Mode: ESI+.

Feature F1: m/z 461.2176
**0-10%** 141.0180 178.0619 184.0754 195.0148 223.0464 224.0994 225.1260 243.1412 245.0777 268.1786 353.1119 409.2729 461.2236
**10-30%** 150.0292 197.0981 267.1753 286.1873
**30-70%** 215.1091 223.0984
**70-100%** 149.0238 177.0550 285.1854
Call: Ion formula probably C25H33O8+. Estimated probability 0.76. Elutes at 6.0 min.
Peaks: 461.2236 C25H33O8+ precursor; 285.1854 C19H25O2+; 267.1753 C19H23O+; 223.0984 C12H15O4+; 223.0464 C7H11O8+; 195.0148 C5H7O8+; 177.0550 C10H9O3+; 149.0238 C8H5O3+; 141.0180 C6H5O4+

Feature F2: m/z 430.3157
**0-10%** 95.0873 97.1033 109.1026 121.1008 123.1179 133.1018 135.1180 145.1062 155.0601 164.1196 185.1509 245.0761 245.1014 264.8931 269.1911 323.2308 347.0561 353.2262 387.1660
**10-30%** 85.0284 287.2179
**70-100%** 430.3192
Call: Ion formula probably C23H44NO6+. A better scan would help confirm this. Elutes at 6.0 min.

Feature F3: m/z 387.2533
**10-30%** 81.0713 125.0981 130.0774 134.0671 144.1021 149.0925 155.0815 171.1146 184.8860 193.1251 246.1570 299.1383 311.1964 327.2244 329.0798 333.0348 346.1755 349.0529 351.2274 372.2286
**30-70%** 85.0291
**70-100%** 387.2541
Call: Ion formula probably C24H35O4+. Elutes at 6.0 min.

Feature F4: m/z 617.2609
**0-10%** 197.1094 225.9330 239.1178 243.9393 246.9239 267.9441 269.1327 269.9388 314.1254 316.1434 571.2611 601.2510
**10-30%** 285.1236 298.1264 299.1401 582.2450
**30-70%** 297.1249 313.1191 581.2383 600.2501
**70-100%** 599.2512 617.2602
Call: Ion formula probably C33H37N4O8+. A better scan would help confirm this. Estimated probability 0.83. Elutes at 6.0 min.
Peaks: 617.2602 C33H37N4O8+ precursor; 599.2512 C33H35N4O7+ loss of H2O; 313.1191 C17H17N2O4+; 299.1401 C17H19N2O3+; 297.1249 C17H17N2O3+; 285.1236 C16H17N2O3+; 269.1327 C21H17+; 239.1178 C15H15N2O+

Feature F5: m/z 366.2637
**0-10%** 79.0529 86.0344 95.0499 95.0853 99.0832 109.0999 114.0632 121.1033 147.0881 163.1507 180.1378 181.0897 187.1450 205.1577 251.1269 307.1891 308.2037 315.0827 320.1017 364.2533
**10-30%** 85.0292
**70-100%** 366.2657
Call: Ion formula probably C21H36NO4+. Elutes at 6.1 min.

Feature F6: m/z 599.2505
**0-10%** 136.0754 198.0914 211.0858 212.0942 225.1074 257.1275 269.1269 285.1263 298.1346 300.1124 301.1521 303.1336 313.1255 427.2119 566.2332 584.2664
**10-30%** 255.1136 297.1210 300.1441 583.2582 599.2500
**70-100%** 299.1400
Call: Ion formula probably C33H35N4O7+. Estimated probability 0.62. Elutes at 6.1 min.
Peaks: 599.2500 C33H35N4O7+ precursor; 301.1521 C12H21N4O5+; 299.1400 C17H19N2O3+; 298.1346 C20H16N3+; 297.1210 C12H17N4O5+; 255.1136 C15H15N2O2+; 198.0914 C13H12NO+; 136.0754 C8H10NO+

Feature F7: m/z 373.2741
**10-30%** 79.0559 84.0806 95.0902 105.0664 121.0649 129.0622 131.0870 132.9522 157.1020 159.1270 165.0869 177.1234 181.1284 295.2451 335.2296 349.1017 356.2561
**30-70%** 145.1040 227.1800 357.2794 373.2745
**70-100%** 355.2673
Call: Fragments with one fitting formula: 157.1020 C12H13+, 105.0664 C3H9N2O2+, 84.0806 C5H10N+. Elutes at 6.1 min.

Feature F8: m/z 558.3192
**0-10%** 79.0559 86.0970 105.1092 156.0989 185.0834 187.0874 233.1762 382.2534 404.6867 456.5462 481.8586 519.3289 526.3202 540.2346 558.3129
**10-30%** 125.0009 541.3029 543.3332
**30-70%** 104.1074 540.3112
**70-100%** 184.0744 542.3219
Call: C28H49NO8P+; most likely C28H48NO8P as [M+H]+. No structure assigned. A better scan would help confirm this. Estimated probability 0.75. Elutes at 6.1 min.
Peaks: 540.3112 C28H47NO7P+ loss of H2O; 233.1762 C12H25O4+; 184.0744 C5H15NO4P+; 125.0009 C2H6O4P+; 104.1074 C5H14NO+; 86.0970 C5H12N+

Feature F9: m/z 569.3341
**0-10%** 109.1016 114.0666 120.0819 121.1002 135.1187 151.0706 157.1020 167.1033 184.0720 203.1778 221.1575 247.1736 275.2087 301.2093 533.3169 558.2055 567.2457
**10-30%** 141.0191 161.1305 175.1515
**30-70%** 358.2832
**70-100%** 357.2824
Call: Composition C30H49O10+; not identified further. Elutes at 6.1 min.

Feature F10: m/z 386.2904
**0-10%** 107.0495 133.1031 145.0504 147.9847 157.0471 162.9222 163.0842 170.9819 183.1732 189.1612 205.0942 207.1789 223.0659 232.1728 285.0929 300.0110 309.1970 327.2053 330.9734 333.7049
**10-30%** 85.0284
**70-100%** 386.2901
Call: Ion formula probably C21H40NO5+. Elutes at 6.1 min.

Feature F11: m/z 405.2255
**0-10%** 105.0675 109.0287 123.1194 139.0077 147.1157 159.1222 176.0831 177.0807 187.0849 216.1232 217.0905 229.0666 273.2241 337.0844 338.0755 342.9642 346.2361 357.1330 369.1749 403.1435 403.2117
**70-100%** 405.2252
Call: Ion formula probably C21H34NaO6+. A better scan would help confirm this. Elutes at 6.1 min.

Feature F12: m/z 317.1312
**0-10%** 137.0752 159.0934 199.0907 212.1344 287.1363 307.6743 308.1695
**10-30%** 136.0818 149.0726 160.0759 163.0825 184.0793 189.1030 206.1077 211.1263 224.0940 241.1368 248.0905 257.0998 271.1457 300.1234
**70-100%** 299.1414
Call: No confident match or formula. Elutes at 6.1 min.

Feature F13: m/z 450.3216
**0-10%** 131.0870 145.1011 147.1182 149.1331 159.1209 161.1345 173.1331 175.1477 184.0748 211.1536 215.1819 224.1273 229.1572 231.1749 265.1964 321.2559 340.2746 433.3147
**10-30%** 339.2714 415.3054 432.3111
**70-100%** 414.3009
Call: [M+H]+ of C26H43NO5; best candidate, uncertain: glycodeoxycholic acid, CC(CCC(=O)NCC(=O)O)C1CCC2C3CCC4CC(O)CCC4(C)C3CC(O)C12C. Likely class: Steroids and steroid derivatives. A better scan would help confirm this. Estimated probability 0.52. Elutes at 6.3 min.
Candidates for C26H43NO5 [M+H]+, with the chance of each: 0.52 glycodeoxycholic acid, CC(CCC(=O)NCC(=O)O)C1CCC2C3CCC4CC(O)CCC4(C)C3CC(O)C12C; 0.48 something else
Peaks: 432.3111 C26H42NO4+ loss of H2O; 414.3009 C26H40NO3+ loss of 2 H2O; 339.2714 C24H35O+; 173.1331 C13H17+; 149.1331 C11H17+

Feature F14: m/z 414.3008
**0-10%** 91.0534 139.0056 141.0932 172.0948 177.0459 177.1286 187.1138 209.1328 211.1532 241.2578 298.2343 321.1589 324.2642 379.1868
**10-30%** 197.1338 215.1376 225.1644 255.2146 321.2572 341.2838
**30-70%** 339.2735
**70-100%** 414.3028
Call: Ion formula probably C26H40NO3+. May be an in-source fragment. Elutes at 6.3 min.

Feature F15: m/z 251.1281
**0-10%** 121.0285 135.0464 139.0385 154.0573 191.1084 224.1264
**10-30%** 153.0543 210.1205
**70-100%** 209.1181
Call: C14H19O4+; most likely C14H18O4 as [M+H]+. No structure assigned. A better scan would help confirm this. Estimated probability 0.90. Elutes at 6.4 min.
Peaks: 209.1181 C12H17O3+ loss of C2H2O

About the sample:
Species: Homo sapiens
MS platform: maXis 4G
Study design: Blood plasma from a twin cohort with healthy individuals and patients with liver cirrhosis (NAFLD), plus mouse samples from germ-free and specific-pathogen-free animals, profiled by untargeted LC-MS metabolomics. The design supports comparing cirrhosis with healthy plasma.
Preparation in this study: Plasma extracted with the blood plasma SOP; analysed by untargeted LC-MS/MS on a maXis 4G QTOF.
Clinical group: healthy
Material: blood plasma
Project: Nobel twin study blood plasma
